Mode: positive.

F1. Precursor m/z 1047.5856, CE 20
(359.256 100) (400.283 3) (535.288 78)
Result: Best ion formula, uncertain: C54H88NaO18+.
Peaks: 359.256 C21H36NaO3+

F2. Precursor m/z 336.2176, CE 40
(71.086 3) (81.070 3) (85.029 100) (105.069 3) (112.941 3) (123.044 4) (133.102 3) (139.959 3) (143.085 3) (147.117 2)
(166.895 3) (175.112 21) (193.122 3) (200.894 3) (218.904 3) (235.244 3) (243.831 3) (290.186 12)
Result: Best ion formula, uncertain: C19H30NO4+.
Peaks: 85.029 C4H5O2+; 123.044 C7H7O2+; 175.112 C12H15O+

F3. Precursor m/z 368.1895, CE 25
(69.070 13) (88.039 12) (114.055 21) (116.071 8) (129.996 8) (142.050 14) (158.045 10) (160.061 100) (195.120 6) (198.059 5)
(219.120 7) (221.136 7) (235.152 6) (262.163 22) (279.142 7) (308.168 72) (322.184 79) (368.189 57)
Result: The ion is C13H31NNaO9+. Another ion of the same compound would help confirm this.

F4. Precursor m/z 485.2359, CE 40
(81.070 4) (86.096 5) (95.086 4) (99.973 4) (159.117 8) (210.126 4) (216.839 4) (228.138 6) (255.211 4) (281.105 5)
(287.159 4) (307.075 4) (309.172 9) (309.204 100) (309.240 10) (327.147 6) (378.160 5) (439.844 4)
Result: Likely formula C22H38O10 ([M+Na]+, ion C22H38NaO10+). This scan alone may not settle the call.
Peaks: 81.070 C6H9+; 95.086 C7H11+; 159.117 C12H15+; 255.211 C19H27+; 309.204 C16H30NaO4+; 309.240 C17H34NaO3+

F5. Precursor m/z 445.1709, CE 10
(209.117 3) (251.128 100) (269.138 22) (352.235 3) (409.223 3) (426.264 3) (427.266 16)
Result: Likely formula C20H28O11 ([M+H]+, ion C20H29O11+).
Peaks: 251.128 C14H19O4+; 269.138 C14H21O5+
Possible structures for C20H28O11 [M+H]+ (probability): CC12CCC(C(=O)OC3OC(C(=O)O)C(O)C(O)C3O)C(CCC(=O)O)C1CCC2=O, p=29%; none of these, p=71%

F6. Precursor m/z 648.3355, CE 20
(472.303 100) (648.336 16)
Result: Best ion formula, uncertain: C32H51NNaO11+.
Peaks: 472.303 C26H43NNaO5+; 648.336 C32H51NNaO11+ (precursor)

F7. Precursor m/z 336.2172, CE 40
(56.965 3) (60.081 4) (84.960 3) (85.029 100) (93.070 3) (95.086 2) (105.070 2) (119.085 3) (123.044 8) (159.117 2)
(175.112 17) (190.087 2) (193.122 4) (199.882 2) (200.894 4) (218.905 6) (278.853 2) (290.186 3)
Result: Best ion formula, uncertain: C19H30NO4+.
Peaks: 60.081 C3H10N+; 85.029 C4H5O2+; 123.044 C7H7O2+; 175.112 C12H15O+; 193.122 C12H17O2+

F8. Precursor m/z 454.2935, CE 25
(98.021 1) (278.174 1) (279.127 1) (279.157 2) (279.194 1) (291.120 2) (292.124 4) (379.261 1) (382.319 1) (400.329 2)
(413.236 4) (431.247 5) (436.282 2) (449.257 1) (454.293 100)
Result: Losses from the precursor: H2O to 436.282, C2H5NO2 to 379.261. No formula scored well. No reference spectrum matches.

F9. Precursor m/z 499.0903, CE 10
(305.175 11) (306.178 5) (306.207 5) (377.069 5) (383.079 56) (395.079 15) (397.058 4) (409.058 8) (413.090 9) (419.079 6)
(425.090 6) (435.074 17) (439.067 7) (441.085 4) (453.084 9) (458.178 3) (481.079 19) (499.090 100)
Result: Losses from the precursor: H2O to 481.079, CH2O2 to 453.084, CH2O2 + H2O to 435.074, C3H2O3 to 413.090. Formula candidates: C19H26NaO10P2+ (81% of fragment height). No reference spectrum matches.

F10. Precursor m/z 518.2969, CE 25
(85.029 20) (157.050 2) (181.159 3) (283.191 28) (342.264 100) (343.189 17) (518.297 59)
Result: Losses from the precursor: C6H8O6 to 342.264. Low-mass fragments fit 85.029 C4H5O2+. No formula scored well. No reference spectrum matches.

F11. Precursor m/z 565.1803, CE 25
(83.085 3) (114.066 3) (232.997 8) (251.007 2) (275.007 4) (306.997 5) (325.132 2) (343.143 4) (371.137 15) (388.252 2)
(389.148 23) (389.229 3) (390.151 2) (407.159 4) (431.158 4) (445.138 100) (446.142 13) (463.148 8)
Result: Losses from the precursor: C6H8O6 to 389.148. Formula candidates: C22H34N2O13P+ (88% of fragment height). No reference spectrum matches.

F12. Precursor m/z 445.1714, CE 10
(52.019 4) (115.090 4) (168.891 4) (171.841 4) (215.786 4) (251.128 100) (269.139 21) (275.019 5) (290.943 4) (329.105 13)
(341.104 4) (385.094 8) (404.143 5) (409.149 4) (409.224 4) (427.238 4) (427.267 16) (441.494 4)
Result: Best ion formula, uncertain: C20H29O11+. This scan alone may not settle the call.
Peaks: 251.128 C14H19O4+; 269.139 C14H21O5+; 409.149 C20H25O9+

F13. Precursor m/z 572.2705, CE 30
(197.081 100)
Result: Best ion formula, uncertain: C27H42NO12+.
Peaks: 197.081 C10H13O4+

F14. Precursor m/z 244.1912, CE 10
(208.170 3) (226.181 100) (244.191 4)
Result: Likely formula C13H25NO3 ([M+H]+, ion C13H26NO3+).
Peaks: 226.181 C13H24NO2+; 244.191 C13H26NO3+ (precursor)

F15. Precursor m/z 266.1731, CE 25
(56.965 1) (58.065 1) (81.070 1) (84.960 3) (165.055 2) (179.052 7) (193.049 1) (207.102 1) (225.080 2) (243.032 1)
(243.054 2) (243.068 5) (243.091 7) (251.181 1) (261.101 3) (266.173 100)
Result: The ion is C13H25NNaO3+. Another ion of the same compound would help confirm this.

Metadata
Source given for the study: Homo sapiens
Project: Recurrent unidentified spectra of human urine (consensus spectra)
